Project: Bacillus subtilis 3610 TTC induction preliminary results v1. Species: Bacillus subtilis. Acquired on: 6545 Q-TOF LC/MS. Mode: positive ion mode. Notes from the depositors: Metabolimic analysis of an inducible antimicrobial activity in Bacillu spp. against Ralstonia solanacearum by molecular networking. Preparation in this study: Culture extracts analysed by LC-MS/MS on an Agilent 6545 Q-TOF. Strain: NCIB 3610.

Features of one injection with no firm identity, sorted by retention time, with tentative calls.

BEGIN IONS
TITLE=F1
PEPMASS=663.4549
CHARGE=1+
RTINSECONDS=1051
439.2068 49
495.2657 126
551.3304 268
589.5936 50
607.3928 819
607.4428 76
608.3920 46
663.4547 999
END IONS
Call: [M+H]+ of C42H63O4P, probably Tris(2,4-di-tert-butylphenyl)phosphate, CC(C)(C)c1ccc(OP(=O)(Oc2ccc(C(C)(C)C)cc2C(C)(C)C)Oc2ccc(C(C)(C)C)cc2C(C)(C)C)c(C(C)(C)C)c1. Estimated probability 0.76.
Chance of each structure for C42H63O4P [M+H]+: Tris(2,4-di-tert-butylphenyl)phosphate, CC(C)(C)c1ccc(OP(=O)(Oc2ccc(C(C)(C)C)cc2C(C)(C)C)Oc2ccc(C(C)(C)C)cc2C(C)(C)C)c(C(C)(C)C)c1 0.76; none of these 0.24
Peak formulas, by exact mass: 663.4547 precursor; 607.3928 C38H56O4P+ loss of C4H8; 551.3304 C34H48O4P+; 495.2657 C30H40O4P+

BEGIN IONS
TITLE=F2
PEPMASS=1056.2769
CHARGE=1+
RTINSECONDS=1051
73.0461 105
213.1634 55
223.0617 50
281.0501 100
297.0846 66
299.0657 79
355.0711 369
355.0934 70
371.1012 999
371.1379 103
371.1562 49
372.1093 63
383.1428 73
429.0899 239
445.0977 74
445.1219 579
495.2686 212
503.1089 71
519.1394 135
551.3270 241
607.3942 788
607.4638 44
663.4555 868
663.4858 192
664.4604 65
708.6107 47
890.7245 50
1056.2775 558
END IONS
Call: Reads as siloxane background ion. This scan alone may not settle the call. Estimated probability 0.93.

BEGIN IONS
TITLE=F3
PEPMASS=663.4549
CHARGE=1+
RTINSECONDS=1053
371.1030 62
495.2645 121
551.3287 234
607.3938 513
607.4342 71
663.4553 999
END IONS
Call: [M+H]+ of C42H63O4P; best candidate, uncertain: Tris(2,4-di-tert-butylphenyl)phosphate, CC(C)(C)c1ccc(OP(=O)(Oc2ccc(C(C)(C)C)cc2C(C)(C)C)Oc2ccc(C(C)(C)C)cc2C(C)(C)C)c(C(C)(C)C)c1. Likely class: Organic phosphoric acids and derivatives. Estimated probability 0.59.
Chance of each structure for C42H63O4P [M+H]+: Tris(2,4-di-tert-butylphenyl)phosphate, CC(C)(C)c1ccc(OP(=O)(Oc2ccc(C(C)(C)C)cc2C(C)(C)C)Oc2ccc(C(C)(C)C)cc2C(C)(C)C)c(C(C)(C)C)c1 0.59; tris[3,5-di(butan-2-yl)phenyl] phosphate, CCC(C)c1cc(OP(=O)(Oc2cc(C(C)CC)cc(C(C)CC)c2)Oc2cc(C(C)CC)cc(C(C)CC)c2)cc(C(C)CC)c1 0.04; CC(C)(C)c1cc(OP(=O)(Oc2ccc(C(C)(C)C)cc2C(C)(C)C)Oc2ccc(C(C)(C)C)cc2C(C)(C)C)cc(C(C)(C)C)c1 0.04; none of these 0.33
Peak formulas, by exact mass: 663.4553 precursor; 607.3938 C38H56O4P+ loss of C4H8; 551.3287 C34H48O4P+; 495.2645 C30H40O4P+

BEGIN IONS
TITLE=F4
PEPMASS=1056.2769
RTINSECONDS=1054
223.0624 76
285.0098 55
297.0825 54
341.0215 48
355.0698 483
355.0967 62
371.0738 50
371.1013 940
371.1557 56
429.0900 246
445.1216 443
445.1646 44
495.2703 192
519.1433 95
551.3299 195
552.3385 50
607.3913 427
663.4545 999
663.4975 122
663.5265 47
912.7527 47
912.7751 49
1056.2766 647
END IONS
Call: Reads as siloxane background ion. This scan alone may not settle the call. Estimated probability 0.93.

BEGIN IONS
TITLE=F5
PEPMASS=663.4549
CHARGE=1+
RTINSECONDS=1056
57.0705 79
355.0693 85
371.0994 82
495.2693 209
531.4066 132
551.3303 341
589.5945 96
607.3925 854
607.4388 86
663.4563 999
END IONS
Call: [M+H]+ of C42H63O4P; best candidate, uncertain: Tris(2,4-di-tert-butylphenyl)phosphate, CC(C)(C)c1ccc(OP(=O)(Oc2ccc(C(C)(C)C)cc2C(C)(C)C)Oc2ccc(C(C)(C)C)cc2C(C)(C)C)c(C(C)(C)C)c1. This scan alone may not settle the call. Estimated probability 0.55.
Chance of each structure for C42H63O4P [M+H]+: Tris(2,4-di-tert-butylphenyl)phosphate, CC(C)(C)c1ccc(OP(=O)(Oc2ccc(C(C)(C)C)cc2C(C)(C)C)Oc2ccc(C(C)(C)C)cc2C(C)(C)C)c(C(C)(C)C)c1 0.55; tris[3,5-di(butan-2-yl)phenyl] phosphate, CCC(C)c1cc(OP(=O)(Oc2cc(C(C)CC)cc(C(C)CC)c2)Oc2cc(C(C)CC)cc(C(C)CC)c2)cc(C(C)CC)c1 0.04; CC(C)(C)c1cc(OP(=O)(Oc2ccc(C(C)(C)C)cc2C(C)(C)C)Oc2ccc(C(C)(C)C)cc2C(C)(C)C)cc(C(C)(C)C)c1 0.04; none of these 0.37
Peak formulas, by exact mass: 663.4563 precursor; 607.3925 C38H56O4P+ loss of C4H8; 551.3303 C34H48O4P+; 57.0705 C4H9+

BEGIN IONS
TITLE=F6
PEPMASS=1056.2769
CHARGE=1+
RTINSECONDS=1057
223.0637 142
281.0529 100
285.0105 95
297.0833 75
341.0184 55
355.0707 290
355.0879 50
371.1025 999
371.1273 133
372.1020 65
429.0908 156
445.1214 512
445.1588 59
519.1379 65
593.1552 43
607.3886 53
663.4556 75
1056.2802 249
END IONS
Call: Reads as siloxane background ion. Estimated probability 0.95.

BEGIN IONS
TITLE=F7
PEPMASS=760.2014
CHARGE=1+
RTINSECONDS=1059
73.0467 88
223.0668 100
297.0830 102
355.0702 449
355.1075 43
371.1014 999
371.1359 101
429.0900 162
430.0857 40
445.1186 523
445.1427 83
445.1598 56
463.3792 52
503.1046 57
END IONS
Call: Reads as siloxane background ion. Estimated probability 0.95.

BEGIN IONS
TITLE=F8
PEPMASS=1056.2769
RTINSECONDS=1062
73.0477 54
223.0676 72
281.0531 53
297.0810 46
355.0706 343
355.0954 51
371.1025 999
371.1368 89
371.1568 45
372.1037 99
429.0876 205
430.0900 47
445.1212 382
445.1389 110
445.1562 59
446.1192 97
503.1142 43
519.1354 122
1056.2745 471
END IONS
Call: Reads as siloxane background ion. This scan alone may not settle the call. Estimated probability 0.93.

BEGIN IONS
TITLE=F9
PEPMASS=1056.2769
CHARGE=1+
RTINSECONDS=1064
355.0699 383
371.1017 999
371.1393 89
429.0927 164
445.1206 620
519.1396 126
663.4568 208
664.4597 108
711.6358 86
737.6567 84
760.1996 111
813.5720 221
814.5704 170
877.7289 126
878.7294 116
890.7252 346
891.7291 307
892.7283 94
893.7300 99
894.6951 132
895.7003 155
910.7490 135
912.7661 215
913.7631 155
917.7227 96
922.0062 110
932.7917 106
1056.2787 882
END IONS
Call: Reads as siloxane background ion. This scan alone may not settle the call. Estimated probability 0.93.

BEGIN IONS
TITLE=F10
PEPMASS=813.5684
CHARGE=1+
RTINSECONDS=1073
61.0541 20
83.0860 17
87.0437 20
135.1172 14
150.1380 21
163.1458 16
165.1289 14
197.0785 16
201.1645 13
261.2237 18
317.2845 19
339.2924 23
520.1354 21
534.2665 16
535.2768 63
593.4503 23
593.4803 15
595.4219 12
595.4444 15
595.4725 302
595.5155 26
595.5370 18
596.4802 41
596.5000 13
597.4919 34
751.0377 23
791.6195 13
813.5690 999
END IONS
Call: No confident formula. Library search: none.

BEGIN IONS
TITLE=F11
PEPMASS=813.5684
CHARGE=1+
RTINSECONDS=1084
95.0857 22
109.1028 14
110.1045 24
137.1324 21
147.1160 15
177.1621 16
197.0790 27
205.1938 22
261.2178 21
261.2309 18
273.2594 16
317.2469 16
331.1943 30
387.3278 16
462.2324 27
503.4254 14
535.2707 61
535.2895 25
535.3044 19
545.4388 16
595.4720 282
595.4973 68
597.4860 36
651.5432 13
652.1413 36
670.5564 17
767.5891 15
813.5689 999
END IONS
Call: No confident formula. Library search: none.

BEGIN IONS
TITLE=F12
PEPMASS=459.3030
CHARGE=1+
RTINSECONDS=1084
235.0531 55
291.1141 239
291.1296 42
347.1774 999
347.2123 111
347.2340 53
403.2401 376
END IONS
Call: Ion formula probably C28H44O3P+. Likely class: Benzene and substituted derivatives. Estimated probability 0.78.
Chance of each structure for C28H43O3P [M+H]+: bis(2,4-ditert-butylphenyl) hydrogen phosphite, CC(C)(C)c1ccc(OP(O)Oc2ccc(C(C)(C)C)cc2C(C)(C)C)c(C(C)(C)C)c1 0.45; none of these 0.55
Peak formulas, by exact mass: 403.2401 C24H36O3P+ loss of C4H8; 347.1774 C20H28O3P+; 291.1141 C16H20O3P+

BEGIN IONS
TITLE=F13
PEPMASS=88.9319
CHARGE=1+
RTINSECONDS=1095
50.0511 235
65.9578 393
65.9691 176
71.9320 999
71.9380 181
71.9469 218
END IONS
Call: Reads as inorganic or metal-containing ion. This scan alone may not settle the call. Estimated probability 0.76.

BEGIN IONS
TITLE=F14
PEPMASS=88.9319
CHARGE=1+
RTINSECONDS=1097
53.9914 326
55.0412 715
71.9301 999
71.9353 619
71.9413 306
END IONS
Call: Reads as inorganic or metal-containing ion. This scan alone may not settle the call. Estimated probability 0.78.

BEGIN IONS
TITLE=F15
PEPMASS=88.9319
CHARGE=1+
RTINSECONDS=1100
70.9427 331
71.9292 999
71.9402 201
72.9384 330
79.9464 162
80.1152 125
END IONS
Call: Reads as inorganic or metal-containing ion. Estimated probability 0.80.

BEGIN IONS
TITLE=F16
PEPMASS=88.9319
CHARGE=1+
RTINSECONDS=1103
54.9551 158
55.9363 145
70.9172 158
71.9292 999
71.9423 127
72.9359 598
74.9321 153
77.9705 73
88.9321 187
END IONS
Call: Reads as inorganic or metal-containing ion. Estimated probability 0.80.

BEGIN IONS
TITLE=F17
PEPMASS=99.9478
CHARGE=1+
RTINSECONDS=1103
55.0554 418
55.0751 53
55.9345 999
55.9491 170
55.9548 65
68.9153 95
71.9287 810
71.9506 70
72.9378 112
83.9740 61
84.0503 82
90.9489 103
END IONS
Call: Reads as inorganic or metal-containing ion. Estimated probability 0.80.

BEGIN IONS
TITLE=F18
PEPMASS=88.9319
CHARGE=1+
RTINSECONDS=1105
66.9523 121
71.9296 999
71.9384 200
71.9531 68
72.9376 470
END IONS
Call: Reads as inorganic or metal-containing ion. Estimated probability 0.80.

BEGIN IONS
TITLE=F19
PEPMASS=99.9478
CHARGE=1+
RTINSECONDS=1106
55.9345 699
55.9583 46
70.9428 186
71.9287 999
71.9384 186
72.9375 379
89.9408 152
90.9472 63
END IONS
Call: Reads as inorganic or metal-containing ion. Estimated probability 0.80.
